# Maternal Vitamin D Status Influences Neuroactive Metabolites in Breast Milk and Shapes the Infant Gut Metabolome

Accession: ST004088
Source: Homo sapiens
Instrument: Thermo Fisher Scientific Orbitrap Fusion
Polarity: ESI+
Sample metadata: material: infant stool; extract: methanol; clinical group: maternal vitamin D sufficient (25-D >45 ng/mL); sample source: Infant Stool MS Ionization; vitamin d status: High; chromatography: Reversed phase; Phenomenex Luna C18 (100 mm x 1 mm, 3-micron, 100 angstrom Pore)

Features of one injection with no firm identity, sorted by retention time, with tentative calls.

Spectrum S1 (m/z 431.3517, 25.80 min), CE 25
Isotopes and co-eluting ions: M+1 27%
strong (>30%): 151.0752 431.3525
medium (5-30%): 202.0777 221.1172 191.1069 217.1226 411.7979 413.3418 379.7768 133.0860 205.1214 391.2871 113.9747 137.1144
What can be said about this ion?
Best ion formula, uncertain: C28H47O3+. Confidence 0.61.
Assigned peaks: m/z 151.0752 C9H11O2+; m/z 191.1069 C12H15O2+; m/z 205.1214 C13H17O2+; m/z 217.1226 C14H17O2+; m/z 221.1172 C13H17O3+; m/z 413.3418 C28H45O2+ (H2O lost); m/z 431.3525 C28H47O3+ (precursor)

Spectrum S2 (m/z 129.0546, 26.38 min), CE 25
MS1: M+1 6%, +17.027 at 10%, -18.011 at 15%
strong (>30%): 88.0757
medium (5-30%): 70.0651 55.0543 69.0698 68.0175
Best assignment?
Neutral losses: C2H2O3 to 55.0543. By mass alone: 69.0698 C5H9+, 55.0543 C4H7+.

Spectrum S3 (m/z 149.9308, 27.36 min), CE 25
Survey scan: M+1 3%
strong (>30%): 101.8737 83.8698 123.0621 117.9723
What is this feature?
Likely inorganic or metal-containing ion. Confidence 0.65.

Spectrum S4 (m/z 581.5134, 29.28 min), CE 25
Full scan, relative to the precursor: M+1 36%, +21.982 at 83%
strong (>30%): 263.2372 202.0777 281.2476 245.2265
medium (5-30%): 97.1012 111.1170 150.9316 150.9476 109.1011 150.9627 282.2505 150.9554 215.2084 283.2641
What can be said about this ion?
Best ion formula, uncertain: C36H69O5+. Confidence 0.54.
Assigned peaks: m/z 97.1012 C7H13+; m/z 109.1011 C8H13+; m/z 111.1170 C8H15+; m/z 245.2265 C18H29+; m/z 263.2372 C18H31O+; m/z 281.2476 C18H33O2+; m/z 283.2641 C18H35O2+

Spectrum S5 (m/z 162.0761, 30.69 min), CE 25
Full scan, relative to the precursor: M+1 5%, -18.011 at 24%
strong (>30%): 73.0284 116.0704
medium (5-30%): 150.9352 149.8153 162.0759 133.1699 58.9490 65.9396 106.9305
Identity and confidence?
Composition C6H12NO4+; not identified further. This scan alone may not settle the call. Confidence 0.97.
Assigned peaks: m/z 73.0284 C3H5O2+ (C3H7NO2 lost); m/z 116.0704 C5H10NO2+ (CH2O2 lost); m/z 162.0759 C6H12NO4+ (precursor)

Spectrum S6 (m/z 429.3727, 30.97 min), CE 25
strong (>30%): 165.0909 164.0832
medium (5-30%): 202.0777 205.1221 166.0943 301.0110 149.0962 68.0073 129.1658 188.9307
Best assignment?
Likely formula C29H48O2 ([M+H]+, ion C29H49O2+). Class: Prenol lipids. Confidence 0.75.
Assigned peaks: m/z 149.0962 C10H13O+; m/z 164.0832 C10H12O2+•; m/z 165.0909 C10H13O2+; m/z 205.1221 C13H17O2+
Possible structures for C29H48O2 [M+H]+ (probability): CC(=CCCC(C)CCCC1(C)CCc2c(C)c(O)c(C)c(C)c2O1)CCCC(C)C (0.19); Cc1c(C)c2c(c(C)c1O)CCC(C)(CCCC(C)CCCC(C)CCC1CC1C)O2 (0.04); none of these (0.77)

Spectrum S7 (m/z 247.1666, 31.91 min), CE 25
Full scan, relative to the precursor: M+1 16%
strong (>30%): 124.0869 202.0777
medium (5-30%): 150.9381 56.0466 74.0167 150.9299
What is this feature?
Likely formula C6H9N3 ([2M+H]+, ion C12H19N6+). This ion alone may not settle the call. Confidence 0.74.
Assigned peaks: m/z 124.0869 C6H10N3+

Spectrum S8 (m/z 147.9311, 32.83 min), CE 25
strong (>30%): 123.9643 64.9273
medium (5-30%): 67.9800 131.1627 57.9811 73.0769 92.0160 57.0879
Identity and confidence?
Likely inorganic or metal-containing ion. Confidence 0.65.

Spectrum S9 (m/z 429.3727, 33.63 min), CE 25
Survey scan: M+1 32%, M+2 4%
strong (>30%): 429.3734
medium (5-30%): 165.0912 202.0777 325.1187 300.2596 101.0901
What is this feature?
By mass alone: 165.0912 C10H13O2+. Formula candidates: C29H49O2+, score 0.44.

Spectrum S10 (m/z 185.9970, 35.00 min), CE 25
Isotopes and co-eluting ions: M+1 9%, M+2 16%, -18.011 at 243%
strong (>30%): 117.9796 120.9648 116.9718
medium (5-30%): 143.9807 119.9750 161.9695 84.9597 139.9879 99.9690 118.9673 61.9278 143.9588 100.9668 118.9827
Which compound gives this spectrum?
Likely inorganic or metal-containing ion. Confidence 0.65.

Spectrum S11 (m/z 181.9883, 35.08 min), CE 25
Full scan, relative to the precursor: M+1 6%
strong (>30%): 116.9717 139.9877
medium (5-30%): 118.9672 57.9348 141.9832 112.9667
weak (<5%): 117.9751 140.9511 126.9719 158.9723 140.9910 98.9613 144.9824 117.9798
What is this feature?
Likely inorganic or metal-containing ion. Confidence 0.80.

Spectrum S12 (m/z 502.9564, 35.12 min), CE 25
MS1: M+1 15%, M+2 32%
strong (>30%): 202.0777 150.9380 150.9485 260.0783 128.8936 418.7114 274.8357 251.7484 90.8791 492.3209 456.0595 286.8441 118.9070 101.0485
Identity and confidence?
Likely inorganic or metal-containing ion. Confidence 0.65.

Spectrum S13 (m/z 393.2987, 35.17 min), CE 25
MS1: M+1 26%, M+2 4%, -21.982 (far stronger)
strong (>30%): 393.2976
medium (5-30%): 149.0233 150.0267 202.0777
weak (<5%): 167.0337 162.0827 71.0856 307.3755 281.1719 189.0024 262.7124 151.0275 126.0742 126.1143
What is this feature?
Best ion formula, uncertain: C22H42NaO4+. This scan alone may not settle the call.

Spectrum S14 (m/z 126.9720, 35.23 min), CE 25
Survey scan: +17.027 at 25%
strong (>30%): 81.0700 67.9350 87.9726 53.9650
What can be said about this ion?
Likely inorganic or metal-containing ion. Confidence 0.65.

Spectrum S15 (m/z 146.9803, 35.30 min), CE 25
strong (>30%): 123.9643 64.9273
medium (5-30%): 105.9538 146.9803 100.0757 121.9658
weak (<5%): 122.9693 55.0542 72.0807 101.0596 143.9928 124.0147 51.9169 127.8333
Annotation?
Likely inorganic or metal-containing ion. Confidence 0.80. The spectrum may be mixed.

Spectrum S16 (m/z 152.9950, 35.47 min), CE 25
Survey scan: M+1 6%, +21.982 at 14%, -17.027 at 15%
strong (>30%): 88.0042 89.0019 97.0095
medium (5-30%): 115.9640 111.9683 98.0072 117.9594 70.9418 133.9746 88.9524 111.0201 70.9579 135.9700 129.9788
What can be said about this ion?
Likely inorganic or metal-containing ion. This scan alone may not settle the call. Confidence 0.78.

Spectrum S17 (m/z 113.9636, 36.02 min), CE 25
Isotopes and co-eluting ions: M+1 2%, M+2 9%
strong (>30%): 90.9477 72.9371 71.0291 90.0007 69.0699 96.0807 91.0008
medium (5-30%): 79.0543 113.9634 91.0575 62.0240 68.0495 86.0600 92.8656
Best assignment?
Likely iron adduct ion: FeC2H4NO+. Confidence 0.97.

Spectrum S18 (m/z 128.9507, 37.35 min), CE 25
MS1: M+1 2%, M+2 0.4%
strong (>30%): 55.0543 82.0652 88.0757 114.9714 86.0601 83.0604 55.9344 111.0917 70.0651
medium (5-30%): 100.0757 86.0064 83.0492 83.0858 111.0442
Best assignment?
No annotation.

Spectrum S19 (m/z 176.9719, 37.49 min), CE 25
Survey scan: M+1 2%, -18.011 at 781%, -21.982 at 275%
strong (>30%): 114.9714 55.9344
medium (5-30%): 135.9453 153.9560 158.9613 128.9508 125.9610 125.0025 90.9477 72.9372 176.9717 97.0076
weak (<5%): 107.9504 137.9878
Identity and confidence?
Likely inorganic or metal-containing ion. Confidence 0.80.

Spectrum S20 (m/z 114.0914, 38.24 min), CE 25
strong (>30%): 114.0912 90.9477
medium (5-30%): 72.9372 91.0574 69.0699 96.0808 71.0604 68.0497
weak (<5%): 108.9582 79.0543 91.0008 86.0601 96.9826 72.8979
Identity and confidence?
Likely formula C6H11NO ([M+H]+, ion C6H12NO+). The spectrum may be mixed.

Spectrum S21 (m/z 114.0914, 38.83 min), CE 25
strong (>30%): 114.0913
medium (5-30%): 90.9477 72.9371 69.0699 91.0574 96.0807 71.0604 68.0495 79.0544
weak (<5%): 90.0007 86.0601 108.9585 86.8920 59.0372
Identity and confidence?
Likely formula C6H11NO ([M+H]+, ion C6H12NO+). The spectrum may be mixed.

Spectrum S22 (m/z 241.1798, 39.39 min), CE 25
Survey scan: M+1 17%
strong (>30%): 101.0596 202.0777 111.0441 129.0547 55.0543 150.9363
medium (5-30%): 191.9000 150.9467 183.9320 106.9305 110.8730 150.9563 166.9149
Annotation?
Composition C14H25O3+; not identified further. This ion alone may not settle the call. Much of the strong signal is not assigned to this ion.
